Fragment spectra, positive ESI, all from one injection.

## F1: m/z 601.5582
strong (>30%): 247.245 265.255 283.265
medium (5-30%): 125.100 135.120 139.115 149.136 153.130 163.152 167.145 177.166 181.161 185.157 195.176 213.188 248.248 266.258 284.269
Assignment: Candidate ion formulas, none certain: C40H73O3+, score 0.61. The first would be C40H72O3 as [M+H]+. Assuming C40H73O3+: fragment formulas: 283.265 C18H35O2+, 265.255 C18H33O+, 247.245 C18H31+, 213.188 C13H25O2+, 195.176 C13H23O+, 181.161 C12H21O+, 177.166 C13H21+, 167.145 C11H19O+. RT 438 s.

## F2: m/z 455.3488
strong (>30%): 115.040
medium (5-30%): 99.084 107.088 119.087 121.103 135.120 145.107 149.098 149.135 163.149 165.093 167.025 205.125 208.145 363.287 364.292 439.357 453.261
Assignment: By mass alone: 163.149 C12H19+, 121.103 C9H13+, 119.087 C9H11+, 107.088 C8H11+. Candidate ion formulas, none certain: C25H47N2O5+, score 0.31. RT 441 s.

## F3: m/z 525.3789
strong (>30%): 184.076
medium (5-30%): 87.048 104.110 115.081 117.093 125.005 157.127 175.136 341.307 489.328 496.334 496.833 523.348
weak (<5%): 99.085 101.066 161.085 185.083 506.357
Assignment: Ion formula probably C26H55NO7P+. What was isolated is the M+1 isotope of that ion. Estimated probability 0.85. RT 444 s.

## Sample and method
Organism: Mus musculus
MS platform: impact
Sample: material: feces; infection phase: post; time: day 7 post-infection; health: Chagas disease (infected); method: LC-MS C18 positive ESI, maXis Impact; treatment: Trypanosoma cruzi infection (CL+Luc); extract: 50% methanol; latitude and longitude as deposited: 32.84 N, 117.26 W
Keywords: Chagas, fecal, Trypanosoma cruzi
Repository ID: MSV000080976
